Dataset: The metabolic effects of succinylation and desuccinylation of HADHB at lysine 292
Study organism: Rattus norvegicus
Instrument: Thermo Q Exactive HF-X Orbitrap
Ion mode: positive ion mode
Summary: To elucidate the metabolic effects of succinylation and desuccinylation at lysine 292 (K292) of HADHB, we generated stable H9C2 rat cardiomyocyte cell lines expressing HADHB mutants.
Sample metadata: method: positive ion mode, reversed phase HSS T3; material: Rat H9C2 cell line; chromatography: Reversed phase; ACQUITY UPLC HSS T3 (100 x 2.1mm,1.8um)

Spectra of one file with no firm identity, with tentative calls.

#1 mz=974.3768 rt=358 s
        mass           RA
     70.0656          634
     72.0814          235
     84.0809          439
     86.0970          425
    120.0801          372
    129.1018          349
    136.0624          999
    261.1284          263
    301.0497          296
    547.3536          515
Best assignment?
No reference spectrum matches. No formula scored well. Fragments with one fitting formula: 86.0970 C5H12N+, 84.0809 C5H10N+, 72.0814 C4H10N+, 70.0656 C4H8N+.

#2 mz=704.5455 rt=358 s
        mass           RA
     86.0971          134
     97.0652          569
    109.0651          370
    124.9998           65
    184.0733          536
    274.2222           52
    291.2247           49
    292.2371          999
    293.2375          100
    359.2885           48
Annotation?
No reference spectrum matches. No formula scored well. Fragments with one fitting formula: 109.0651 C7H9O+, 97.0652 C6H9O+, 86.0971 C5H12N+.

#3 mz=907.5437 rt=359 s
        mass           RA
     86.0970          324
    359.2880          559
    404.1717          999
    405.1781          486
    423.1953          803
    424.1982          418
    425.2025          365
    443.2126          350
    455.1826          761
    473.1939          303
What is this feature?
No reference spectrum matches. No formula scored well. Fragments with one fitting formula: 86.0970 C5H12N+.

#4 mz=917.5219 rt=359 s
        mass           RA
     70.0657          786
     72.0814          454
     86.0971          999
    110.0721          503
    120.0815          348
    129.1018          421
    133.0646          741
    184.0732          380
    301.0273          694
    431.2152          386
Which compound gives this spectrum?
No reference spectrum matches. No formula scored well. Fragments with one fitting formula: 86.0971 C5H12N+, 72.0814 C4H10N+, 70.0657 C4H8N+.

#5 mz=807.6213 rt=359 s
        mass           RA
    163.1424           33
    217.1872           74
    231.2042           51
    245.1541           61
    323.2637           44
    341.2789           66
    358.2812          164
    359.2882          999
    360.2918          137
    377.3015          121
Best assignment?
Ion formula probably C43H88N2O9P+. Another ion of the same compound would help confirm this.

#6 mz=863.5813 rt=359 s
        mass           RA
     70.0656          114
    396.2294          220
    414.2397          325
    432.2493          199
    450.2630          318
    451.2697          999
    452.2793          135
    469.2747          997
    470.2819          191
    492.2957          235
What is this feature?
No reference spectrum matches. No formula scored well. Fragments with one fitting formula: 70.0656 C4H8N+.

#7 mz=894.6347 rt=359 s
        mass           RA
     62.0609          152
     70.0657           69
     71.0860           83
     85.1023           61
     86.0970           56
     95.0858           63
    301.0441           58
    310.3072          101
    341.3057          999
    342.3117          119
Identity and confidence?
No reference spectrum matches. No formula scored well. Fragments with one fitting formula: 95.0858 C7H11+, 86.0970 C5H12N+, 71.0860 C5H11+, 70.0657 C4H8N+, 62.0609 C2H8NO+.

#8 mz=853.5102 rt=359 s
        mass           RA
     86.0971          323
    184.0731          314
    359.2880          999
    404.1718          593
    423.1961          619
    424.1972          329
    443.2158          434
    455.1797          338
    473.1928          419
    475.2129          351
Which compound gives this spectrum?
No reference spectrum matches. No formula scored well. Fragments with one fitting formula: 86.0971 C5H12N+.

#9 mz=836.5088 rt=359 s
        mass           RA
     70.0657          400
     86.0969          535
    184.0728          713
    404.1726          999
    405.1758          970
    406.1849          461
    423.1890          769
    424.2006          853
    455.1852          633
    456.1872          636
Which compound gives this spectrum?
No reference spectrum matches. No formula scored well. Fragments with one fitting formula: 86.0969 C5H12N+, 70.0657 C4H8N+.

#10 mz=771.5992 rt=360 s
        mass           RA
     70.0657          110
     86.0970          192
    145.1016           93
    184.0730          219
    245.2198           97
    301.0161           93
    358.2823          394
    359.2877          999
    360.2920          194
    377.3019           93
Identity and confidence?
Ion formula probably C43H84N2O7P+. Another ion of the same compound would help confirm this.

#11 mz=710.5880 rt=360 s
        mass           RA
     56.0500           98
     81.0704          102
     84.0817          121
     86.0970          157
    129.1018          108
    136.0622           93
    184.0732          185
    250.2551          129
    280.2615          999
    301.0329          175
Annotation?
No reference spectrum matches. No formula scored well. Fragments with one fitting formula: 86.0970 C5H12N+, 81.0704 C6H9+, 56.0500 C3H6N+.

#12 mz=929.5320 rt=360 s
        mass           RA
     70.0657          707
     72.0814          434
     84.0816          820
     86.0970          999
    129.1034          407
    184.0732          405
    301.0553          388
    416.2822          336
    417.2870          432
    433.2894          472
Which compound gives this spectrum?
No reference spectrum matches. No formula scored well. Fragments with one fitting formula: 86.0970 C5H12N+, 84.0816 C5H10N+, 72.0814 C4H10N+, 70.0657 C4H8N+.

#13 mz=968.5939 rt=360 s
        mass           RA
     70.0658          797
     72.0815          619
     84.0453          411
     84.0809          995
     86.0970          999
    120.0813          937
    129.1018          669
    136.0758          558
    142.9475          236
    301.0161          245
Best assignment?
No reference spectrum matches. No formula scored well. Fragments with one fitting formula: 136.0758 C8H10NO+, 86.0970 C5H12N+, 84.0809 C5H10N+, 72.0815 C4H10N+, 70.0658 C4H8N+.

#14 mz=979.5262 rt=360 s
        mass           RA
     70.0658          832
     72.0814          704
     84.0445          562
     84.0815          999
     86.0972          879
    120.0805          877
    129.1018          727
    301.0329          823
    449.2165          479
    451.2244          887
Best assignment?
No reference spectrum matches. No formula scored well. Fragments with one fitting formula: 86.0972 C5H12N+, 84.0815 C5H10N+, 84.0445 C4H6NO+, 72.0814 C4H10N+, 70.0658 C4H8N+.

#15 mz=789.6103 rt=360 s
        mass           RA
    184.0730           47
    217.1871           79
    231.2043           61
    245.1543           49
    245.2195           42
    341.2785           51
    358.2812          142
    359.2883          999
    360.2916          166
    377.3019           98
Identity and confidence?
Ion formula probably C43H86N2O8P+.

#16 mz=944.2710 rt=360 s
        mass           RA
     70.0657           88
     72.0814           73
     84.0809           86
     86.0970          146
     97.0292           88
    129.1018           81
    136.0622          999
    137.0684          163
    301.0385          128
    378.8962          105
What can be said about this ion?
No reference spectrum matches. No formula scored well. Fragments with one fitting formula: 97.0292 C5H5O2+, 86.0970 C5H12N+, 84.0809 C5H10N+, 72.0814 C4H10N+, 70.0657 C4H8N+.

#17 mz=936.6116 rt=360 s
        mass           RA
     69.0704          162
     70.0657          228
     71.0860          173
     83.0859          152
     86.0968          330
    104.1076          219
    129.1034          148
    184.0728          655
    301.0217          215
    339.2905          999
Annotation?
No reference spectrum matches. No formula scored well. Fragments with one fitting formula: 104.1076 C5H14NO+, 86.0968 C5H12N+, 83.0859 C6H11+, 71.0860 C5H11+, 70.0657 C4H8N+, 69.0704 C5H9+.

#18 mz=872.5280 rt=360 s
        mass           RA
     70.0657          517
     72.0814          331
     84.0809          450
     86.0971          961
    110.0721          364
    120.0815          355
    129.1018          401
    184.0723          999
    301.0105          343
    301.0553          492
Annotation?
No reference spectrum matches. No formula scored well. Fragments with one fitting formula: 86.0971 C5H12N+, 84.0809 C5H10N+, 72.0814 C4H10N+, 70.0657 C4H8N+.

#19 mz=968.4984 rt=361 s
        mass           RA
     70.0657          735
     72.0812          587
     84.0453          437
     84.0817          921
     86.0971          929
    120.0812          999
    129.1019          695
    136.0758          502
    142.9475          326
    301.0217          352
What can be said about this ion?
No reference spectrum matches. No formula scored well. Fragments with one fitting formula: 136.0758 C8H10NO+, 86.0971 C5H12N+, 72.0812 C4H10N+, 70.0657 C4H8N+.

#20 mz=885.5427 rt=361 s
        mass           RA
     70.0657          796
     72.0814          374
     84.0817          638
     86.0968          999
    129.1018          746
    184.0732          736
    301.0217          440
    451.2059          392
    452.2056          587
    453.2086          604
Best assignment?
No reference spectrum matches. No formula scored well. Fragments with one fitting formula: 86.0968 C5H12N+, 72.0814 C4H10N+, 70.0657 C4H8N+.

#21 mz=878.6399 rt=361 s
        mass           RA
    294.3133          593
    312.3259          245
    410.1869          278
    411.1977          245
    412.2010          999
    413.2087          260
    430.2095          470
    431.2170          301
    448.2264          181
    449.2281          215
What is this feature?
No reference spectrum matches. No formula scored well.

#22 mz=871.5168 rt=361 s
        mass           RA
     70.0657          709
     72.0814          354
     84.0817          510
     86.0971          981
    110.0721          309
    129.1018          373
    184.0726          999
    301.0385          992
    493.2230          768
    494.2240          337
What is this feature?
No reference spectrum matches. No formula scored well. Fragments with one fitting formula: 86.0971 C5H12N+, 72.0814 C4H10N+, 70.0657 C4H8N+.

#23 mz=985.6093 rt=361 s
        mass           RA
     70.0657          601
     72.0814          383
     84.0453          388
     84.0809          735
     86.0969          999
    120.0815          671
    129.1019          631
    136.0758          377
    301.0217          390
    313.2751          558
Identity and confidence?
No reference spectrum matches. No formula scored well. Fragments with one fitting formula: 136.0758 C8H10NO+, 86.0969 C5H12N+, 84.0809 C5H10N+, 72.0814 C4H10N+, 70.0657 C4H8N+.

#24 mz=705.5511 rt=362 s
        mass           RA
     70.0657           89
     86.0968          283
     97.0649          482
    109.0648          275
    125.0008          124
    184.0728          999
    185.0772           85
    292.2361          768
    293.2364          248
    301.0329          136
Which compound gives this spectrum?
Fragment formulas: 184.0728 C5H15NO4P+, 97.0649 C6H9O+. Ion formula probably C38H78N2O7P+.

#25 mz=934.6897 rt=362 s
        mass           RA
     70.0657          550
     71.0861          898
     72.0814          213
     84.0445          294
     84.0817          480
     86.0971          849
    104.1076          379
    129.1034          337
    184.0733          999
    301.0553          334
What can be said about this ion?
Peaks explained: 184.0733 C5H15NO4P+, 104.1076 C5H14NO+, 86.0971 C5H12N+, 84.0817 C5H10N+, 71.0861 C5H11+, 70.0657 C4H8N+. Ion formula probably C54H97NO9P+.

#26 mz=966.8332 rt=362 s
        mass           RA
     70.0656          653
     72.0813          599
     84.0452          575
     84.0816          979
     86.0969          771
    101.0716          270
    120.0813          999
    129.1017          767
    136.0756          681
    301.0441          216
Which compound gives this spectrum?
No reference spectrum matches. No formula scored well. Fragments with one fitting formula: 101.0716 C4H9N2O+, 86.0969 C5H12N+, 84.0816 C5H10N+, 84.0452 C4H6NO+, 72.0813 C4H10N+, 70.0656 C4H8N+.

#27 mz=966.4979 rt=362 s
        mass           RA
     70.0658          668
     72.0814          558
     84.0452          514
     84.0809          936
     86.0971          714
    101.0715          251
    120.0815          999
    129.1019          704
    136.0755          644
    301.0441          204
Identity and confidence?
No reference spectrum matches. No formula scored well. Fragments with one fitting formula: 101.0715 C4H9N2O+, 86.0971 C5H12N+, 84.0809 C5H10N+, 84.0452 C4H6NO+, 72.0814 C4H10N+, 70.0658 C4H8N+.

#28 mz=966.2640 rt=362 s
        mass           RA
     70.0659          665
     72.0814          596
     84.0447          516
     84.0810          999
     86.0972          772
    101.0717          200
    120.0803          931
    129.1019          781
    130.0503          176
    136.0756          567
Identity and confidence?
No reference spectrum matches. No formula scored well. Fragments with one fitting formula: 130.0503 C5H8NO3+, 101.0717 C4H9N2O+, 86.0972 C5H12N+, 84.0810 C5H10N+, 84.0447 C4H6NO+, 72.0814 C4H10N+, 70.0659 C4H8N+.

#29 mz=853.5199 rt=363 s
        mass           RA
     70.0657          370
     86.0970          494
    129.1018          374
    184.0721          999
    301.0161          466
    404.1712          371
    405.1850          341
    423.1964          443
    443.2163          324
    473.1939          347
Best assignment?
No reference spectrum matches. No formula scored well. Fragments with one fitting formula: 86.0970 C5H12N+, 70.0657 C4H8N+.

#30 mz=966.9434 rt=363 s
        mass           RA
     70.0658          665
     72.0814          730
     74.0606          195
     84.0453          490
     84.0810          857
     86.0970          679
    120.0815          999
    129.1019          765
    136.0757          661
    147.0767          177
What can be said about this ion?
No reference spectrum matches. No formula scored well. Fragments with one fitting formula: 147.0767 C5H11N2O3+, 136.0757 C8H10NO+, 86.0970 C5H12N+, 84.0810 C5H10N+, 74.0606 C3H8NO+, 72.0814 C4H10N+, 70.0658 C4H8N+.
